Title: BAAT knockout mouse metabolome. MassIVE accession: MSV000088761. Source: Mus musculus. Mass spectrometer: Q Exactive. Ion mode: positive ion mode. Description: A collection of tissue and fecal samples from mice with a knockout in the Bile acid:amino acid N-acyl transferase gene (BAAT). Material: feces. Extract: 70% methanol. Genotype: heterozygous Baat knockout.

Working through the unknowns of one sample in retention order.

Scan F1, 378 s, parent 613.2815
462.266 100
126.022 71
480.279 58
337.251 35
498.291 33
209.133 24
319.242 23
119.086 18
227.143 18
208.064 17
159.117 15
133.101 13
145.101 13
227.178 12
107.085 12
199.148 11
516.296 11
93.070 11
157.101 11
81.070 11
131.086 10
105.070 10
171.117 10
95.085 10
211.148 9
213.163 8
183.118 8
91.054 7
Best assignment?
The ion is C26H49N2O10S2+. Class: Steroids and steroid derivatives.
Assigned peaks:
- 81.070 C6H9+
- 91.054 C7H7+
- 93.070 C7H9+
- 95.085 C7H11+
- 105.070 C8H9+
- 107.085 C8H11+
- 119.086 C9H11+
- 126.022 C2H8NO3S+
- 131.086 C10H11+
- 133.101 C10H13+
- 145.101 C11H13+
- 157.101 C12H13+
- 159.117 C12H15+
- 171.117 C13H15+
- 183.118 C14H15+
- 199.148 C15H19+
- 208.064 C7H14NO4S+
- 211.148 C16H19+
- 213.163 C16H21+
- 227.143 C16H19O+
- 480.279 C22H42NO10+
- 498.291 C23H48NO6S2+

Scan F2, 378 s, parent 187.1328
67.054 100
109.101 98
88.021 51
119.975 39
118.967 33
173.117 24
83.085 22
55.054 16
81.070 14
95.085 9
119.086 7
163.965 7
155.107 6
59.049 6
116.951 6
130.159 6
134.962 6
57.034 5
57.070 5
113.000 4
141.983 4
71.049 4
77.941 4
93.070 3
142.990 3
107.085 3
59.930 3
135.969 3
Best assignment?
Likely formula C10H18O3 ([M+H]+, ion C10H19O3+).
Chance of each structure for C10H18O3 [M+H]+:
- Methyl 9-oxononanoate, COC(=O)CCCCCCCC=O 6%
- methyl 2-formyloctanoate, CCCCCCC(C=O)C(=O)OC 4%
- other 90%
Assigned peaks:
- 55.054 C4H7+
- 57.034 C3H5O+
- 57.070 C4H9+
- 59.049 C3H7O+
- 67.054 C5H7+
- 81.070 C6H9+
- 83.085 C6H11+
- 95.085 C7H11+ (loss of C3H8O3)
- 109.101 C8H13+ (loss of C2H6O3)
- 119.086 C9H11+ (loss of CH8O3)
- 155.107 C9H15O2+ (loss of CH4O)
- 173.117 C9H17O3+ (loss of CH2)

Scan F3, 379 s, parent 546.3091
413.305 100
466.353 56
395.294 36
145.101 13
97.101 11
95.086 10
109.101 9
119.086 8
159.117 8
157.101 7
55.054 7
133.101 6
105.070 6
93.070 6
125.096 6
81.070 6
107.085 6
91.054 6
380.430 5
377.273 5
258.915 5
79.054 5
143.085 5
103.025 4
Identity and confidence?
The ion is C27H48NO8S+.

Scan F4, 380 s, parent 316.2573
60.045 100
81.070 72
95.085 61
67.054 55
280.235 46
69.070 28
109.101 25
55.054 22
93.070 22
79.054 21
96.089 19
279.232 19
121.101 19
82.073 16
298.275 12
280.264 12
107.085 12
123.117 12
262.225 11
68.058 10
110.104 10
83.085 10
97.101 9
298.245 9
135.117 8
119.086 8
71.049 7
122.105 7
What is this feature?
The ion is C18H35O4+. The selected precursor is its M+1 isotope peak.

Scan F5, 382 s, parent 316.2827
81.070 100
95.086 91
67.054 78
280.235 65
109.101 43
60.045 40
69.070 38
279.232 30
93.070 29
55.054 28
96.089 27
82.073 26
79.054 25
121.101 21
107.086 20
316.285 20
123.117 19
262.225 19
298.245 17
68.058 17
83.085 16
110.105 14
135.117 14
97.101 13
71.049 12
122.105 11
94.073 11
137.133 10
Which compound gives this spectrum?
Low-mass fragments fit 109.101 C8H13+, 107.086 C8H11+, 97.101 C7H13+, 95.086 C7H11+, 93.070 C7H9+, 83.085 C6H11+, 81.070 C6H9+, 79.054 C6H7+, 71.049 C4H7O+, 69.070 C5H9+, 67.054 C5H7+, 60.045 C2H6NO+, 55.054 C4H7+. Formula: undetermined. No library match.

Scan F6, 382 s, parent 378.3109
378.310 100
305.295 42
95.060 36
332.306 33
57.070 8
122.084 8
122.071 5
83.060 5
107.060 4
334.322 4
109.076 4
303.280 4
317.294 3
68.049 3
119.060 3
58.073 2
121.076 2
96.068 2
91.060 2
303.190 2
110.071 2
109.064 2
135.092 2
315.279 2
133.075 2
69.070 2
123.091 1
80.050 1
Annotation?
The ion is C22H40N3O2+. Class: Carboxylic acids and derivatives. This scan alone may not settle the call.
Chance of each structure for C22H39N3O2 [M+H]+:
- CCCCCCC=CCCCCCCCCNC(Cc1cnc[nH]1)C(=O)O (in silico) 6%
- CCCCCCCCCCCCCCCC1NC(C(=O)O)Cc2[nH]cnc21 (in silico) 5%
- other 89%
Assigned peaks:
- 57.070 C4H9+
- 68.049 C4H6N+
- 83.060 C4H7N2+
- 95.060 C5H7N2+
- 107.060 C6H7N2+
- 109.076 C6H9N2+
- 110.071 C5H8N3+
- 119.060 C7H7N2+
- 121.076 C7H9N2+
- 122.071 C6H8N3+
- 122.084 C7H10N2+•
- 135.092 C8H11N2+
- 303.280 C20H35N2+ (loss of C2H5NO2)
- 305.295 C20H37N2+ (loss of C2H3NO2)
- 315.279 C21H35N2+ (loss of CH5NO2)
- 317.294 C21H37N2+ (loss of CH3NO2)
- 332.306 C21H38N3+ (loss of CH2O2)
- 334.322 C21H40N3+ (loss of CO2)
- 378.310 C22H40N3O2+ (precursor)

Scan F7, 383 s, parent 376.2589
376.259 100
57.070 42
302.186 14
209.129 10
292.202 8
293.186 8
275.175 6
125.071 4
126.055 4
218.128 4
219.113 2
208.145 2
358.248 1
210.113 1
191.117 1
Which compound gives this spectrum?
Likely CC(C)(C)C(=O)Nc1cc(NC(=O)C(C)(C)C)cc(NC(=O)C(C)(C)C)c1 (C21H33N3O3, [M+H]+). Class: Benzene and substituted derivatives.
Chance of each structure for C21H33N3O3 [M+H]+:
- CC(C)(C)C(=O)Nc1cc(NC(=O)C(C)(C)C)cc(NC(=O)C(C)(C)C)c1 75%
- other 25%
Assigned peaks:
- 57.070 C4H9+ (piece *C(C)(C)C)
- 125.071 C6H9N2O+
- 126.055 C6H8NO2+
- 208.145 C11H18N3O+
- 209.129 C11H17N2O2+
- 218.128 C12H16N3O+
- 219.113 C12H15N2O2+
- 275.175 C16H23N2O2+ (piece *c1cc(NC(=O)C(C)(C)C)cc(NC(=O)C(C)(C)C)c1)
- 292.202 C16H26N3O2+ (piece *Nc1cc(NC(=O)C(C)(C)C)cc(NC(=O)C(C)(C)C)c1)
- 293.186 C16H25N2O3+ (loss of C5H9N)
- 302.186 C17H24N3O2+ (loss of C4H10O)
- 376.259 C21H34N3O3+ (precursor)

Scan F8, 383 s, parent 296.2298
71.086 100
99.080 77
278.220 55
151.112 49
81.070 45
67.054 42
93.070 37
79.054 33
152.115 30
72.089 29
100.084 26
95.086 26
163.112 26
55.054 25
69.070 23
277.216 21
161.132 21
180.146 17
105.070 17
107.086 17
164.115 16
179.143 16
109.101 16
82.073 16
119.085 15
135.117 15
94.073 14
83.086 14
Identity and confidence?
The ion is C18H31O3+. The selected precursor is its M+1 isotope peak.

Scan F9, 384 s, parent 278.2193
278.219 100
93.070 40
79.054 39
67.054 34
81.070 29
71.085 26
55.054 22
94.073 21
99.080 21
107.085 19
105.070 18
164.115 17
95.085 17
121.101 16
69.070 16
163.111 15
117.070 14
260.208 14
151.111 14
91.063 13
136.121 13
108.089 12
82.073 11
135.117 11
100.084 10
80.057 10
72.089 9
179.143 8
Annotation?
The ion is C18H29O2+. Class: Fatty Acyls. The selected precursor is its M+1 isotope peak.

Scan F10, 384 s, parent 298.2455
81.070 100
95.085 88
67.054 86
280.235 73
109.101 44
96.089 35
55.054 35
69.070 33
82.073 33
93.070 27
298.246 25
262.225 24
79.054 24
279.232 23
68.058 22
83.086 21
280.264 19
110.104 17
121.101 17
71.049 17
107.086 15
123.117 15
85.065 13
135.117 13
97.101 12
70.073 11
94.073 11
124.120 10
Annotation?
A weak lead: FA 18:2;O, C18H32O3, [M+H]+. The selected precursor is its M+1 isotope peak.

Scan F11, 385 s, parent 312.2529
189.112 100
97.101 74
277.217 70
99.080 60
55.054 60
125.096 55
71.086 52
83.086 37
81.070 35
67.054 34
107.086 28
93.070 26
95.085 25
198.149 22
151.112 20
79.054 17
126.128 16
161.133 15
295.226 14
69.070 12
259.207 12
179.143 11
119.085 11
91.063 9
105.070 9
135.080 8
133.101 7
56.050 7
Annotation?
Best ion formula, uncertain: C18H34NO3+. Another ion of the same compound would help confirm this.
Assigned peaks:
- 55.054 C4H7+
- 67.054 C5H7+
- 69.070 C5H9+
- 71.086 C5H11+
- 79.054 C6H7+
- 81.070 C6H9+
- 83.086 C6H11+
- 93.070 C7H9+
- 95.085 C7H11+
- 97.101 C7H13+
- 99.080 C6H11O+
- 105.070 C8H9+
- 107.086 C8H11+
- 119.085 C9H11+
- 125.096 C8H13O+
- 133.101 C10H13+
- 135.080 C9H11O+
- 151.112 C10H15O+
- 161.133 C12H17+
- 179.143 C12H19O+
- 198.149 C11H20NO2+
- 259.207 C18H27O+ (loss of 2 H2O + NH3)
- 277.217 C18H29O2+ (loss of H2O + NH3)
- 295.226 C18H31O3+ (loss of NH3)

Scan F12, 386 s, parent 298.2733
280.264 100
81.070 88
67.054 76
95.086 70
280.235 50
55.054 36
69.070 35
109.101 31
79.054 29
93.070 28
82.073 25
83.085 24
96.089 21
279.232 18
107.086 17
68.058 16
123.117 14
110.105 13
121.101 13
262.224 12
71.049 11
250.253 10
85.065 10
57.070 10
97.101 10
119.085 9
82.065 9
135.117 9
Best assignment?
The ion is C18H36NO2+.
Assigned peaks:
- 55.054 C4H7+
- 57.070 C4H9+
- 67.054 C5H7+
- 69.070 C5H9+
- 71.049 C4H7O+
- 79.054 C6H7+
- 81.070 C6H9+
- 82.065 C5H8N+
- 83.085 C6H11+
- 85.065 C5H9O+
- 93.070 C7H9+
- 95.086 C7H11+
- 97.101 C7H13+
- 107.086 C8H11+
- 109.101 C8H13+
- 119.085 C9H11+
- 121.101 C9H13+
- 123.117 C9H15+
- 135.117 C10H15+
- 250.253 C17H32N+ (loss of CH4O2)
- 280.264 C18H34NO+ (loss of H2O)

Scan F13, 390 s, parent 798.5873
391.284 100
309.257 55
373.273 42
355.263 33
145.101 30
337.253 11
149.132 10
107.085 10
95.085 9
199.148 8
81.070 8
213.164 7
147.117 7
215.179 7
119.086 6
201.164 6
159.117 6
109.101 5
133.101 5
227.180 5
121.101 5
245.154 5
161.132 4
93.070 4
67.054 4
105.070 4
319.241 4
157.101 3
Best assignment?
[2M+NH4]+ of C24H38O4; probably 12-Ketolithocholic acid, CC(CCC(=O)O)C1CCC2C3CCC4CC(O)CCC4(C)C3CC(=O)C12C or a near isomer. Class: Steroids and steroid derivatives. Another ion of the same compound would help confirm this.
Assigned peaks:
- 67.054 C5H7+
- 81.070 C6H9+
- 93.070 C7H9+
- 95.085 C7H11+
- 107.085 C8H11+
- 109.101 C8H13+
- 119.086 C9H11+
- 121.101 C9H13+
- 133.101 C10H13+
- 145.101 C11H13+
- 147.117 C11H15+
- 149.132 C11H17+
- 159.117 C12H15+
- 161.132 C12H17+
- 199.148 C15H19+
- 201.164 C15H21+
- 213.164 C16H21+
- 215.179 C16H23+
- 227.180 C17H23+
- 245.154 C16H21O2+
- 309.257 C23H33+
- 337.253 C24H33O+
- 355.263 C24H35O2+
- 373.273 C24H37O3+
- 391.284 C24H39O4+

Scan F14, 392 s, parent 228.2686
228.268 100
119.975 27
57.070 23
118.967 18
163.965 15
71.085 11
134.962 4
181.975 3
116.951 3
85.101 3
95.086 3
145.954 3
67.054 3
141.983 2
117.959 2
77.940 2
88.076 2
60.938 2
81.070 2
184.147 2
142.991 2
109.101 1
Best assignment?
Best ion formula, uncertain: C15H34N+.

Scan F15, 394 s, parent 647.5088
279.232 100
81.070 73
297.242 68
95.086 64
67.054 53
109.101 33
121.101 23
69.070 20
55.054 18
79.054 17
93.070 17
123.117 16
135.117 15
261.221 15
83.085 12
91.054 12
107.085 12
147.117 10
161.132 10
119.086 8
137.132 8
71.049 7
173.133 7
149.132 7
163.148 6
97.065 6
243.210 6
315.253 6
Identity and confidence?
Best ion formula, uncertain: C36H71O9+. Another ion of the same compound would help confirm this.
Assigned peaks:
- 55.054 C4H7+
- 67.054 C5H7+
- 69.070 C5H9+
- 71.049 C4H7O+
- 79.054 C6H7+
- 81.070 C6H9+
- 83.085 C6H11+
- 91.054 C7H7+
- 93.070 C7H9+
- 95.086 C7H11+
- 97.065 C6H9O+
- 107.085 C8H11+
- 109.101 C8H13+
- 119.086 C9H11+
- 121.101 C9H13+
- 123.117 C9H15+
- 135.117 C10H15+
- 137.132 C10H17+
- 147.117 C11H15+
- 149.132 C11H17+
- 161.132 C12H17+
- 163.148 C12H19+
- 173.133 C13H17+
- 243.210 C18H27+
- 261.221 C18H29O+
- 279.232 C18H31O2+
- 297.242 C18H33O3+
- 315.253 C18H35O4+

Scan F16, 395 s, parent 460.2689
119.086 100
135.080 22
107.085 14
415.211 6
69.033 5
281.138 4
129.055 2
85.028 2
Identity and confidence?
Best ion formula, uncertain: C26H38NO6+. This scan alone may not settle the call.
Assigned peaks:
- 69.033 C4H5O+
- 107.085 C8H11+
- 119.086 C9H11+
- 135.080 C9H11O+
- 415.211 C24H31O6+ (loss of C2H7N)

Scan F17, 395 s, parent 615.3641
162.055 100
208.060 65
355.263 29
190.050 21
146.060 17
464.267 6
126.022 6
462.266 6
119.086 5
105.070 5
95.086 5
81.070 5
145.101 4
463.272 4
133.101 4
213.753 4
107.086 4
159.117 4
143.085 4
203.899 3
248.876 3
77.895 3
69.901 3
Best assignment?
Best ion formula, uncertain: C34H51N2O8+.
Assigned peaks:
- 81.070 C6H9+
- 95.086 C7H11+
- 105.070 C8H9+
- 119.086 C9H11+
- 145.101 C11H13+
- 146.060 C9H8NO+
- 162.055 C9H8NO2+
- 190.050 C10H8NO3+
- 208.060 C10H10NO4+
- 355.263 C24H35O2+

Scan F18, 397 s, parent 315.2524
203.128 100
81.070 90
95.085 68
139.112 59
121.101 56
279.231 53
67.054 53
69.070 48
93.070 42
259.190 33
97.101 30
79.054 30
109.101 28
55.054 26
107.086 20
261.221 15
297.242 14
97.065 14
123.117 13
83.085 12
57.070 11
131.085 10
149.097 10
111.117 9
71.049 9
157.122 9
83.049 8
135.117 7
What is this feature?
A weak lead: FA 18:1;O2, C18H34O4, [M+H]+.
Assigned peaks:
- 55.054 C4H7+
- 57.070 C4H9+
- 67.054 C5H7+
- 69.070 C5H9+
- 71.049 C4H7O+
- 79.054 C6H7+
- 81.070 C6H9+
- 83.049 C5H7O+
- 83.085 C6H11+
- 93.070 C7H9+
- 95.085 C7H11+
- 97.065 C6H9O+
- 97.101 C7H13+
- 107.086 C8H11+
- 109.101 C8H13+
- 111.117 C8H15+
- 121.101 C9H13+
- 123.117 C9H15+
- 131.085 C10H11+
- 135.117 C10H15+
- 139.112 C9H15O+
- 149.097 C10H13O+
- 157.122 C9H17O2+
- 203.128 C10H19O4+
- 259.190 C14H27O4+ (loss of C4H8)
- 261.221 C18H29O+ (loss of 3 H2O)
- 279.231 C18H31O2+ (loss of 2 H2O)
- 297.242 C18H33O3+ (loss of H2O)

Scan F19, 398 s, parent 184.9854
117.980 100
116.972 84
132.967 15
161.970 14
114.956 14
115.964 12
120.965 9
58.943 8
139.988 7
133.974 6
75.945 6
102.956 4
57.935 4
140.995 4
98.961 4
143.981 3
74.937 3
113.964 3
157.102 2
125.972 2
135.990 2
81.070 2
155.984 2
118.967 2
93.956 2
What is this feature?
Likely inorganic or metal-containing ion.
